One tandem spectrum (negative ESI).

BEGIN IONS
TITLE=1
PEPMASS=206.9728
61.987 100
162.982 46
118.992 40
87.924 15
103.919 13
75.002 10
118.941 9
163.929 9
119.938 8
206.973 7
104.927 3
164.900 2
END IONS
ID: Reads as inorganic or metal-containing ion. (p = 0.80). RT = 258 s CE 30.

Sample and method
Organism or sample type: Homo sapiens
Mass spectrometer: Thermo Q Exactive Orbitrap
Material: cultured cells
Time: 24 h
Strain: T24 bladder cancer cell line
Method: negative mode, reversed phase
Treatment: normoxia (control)
Run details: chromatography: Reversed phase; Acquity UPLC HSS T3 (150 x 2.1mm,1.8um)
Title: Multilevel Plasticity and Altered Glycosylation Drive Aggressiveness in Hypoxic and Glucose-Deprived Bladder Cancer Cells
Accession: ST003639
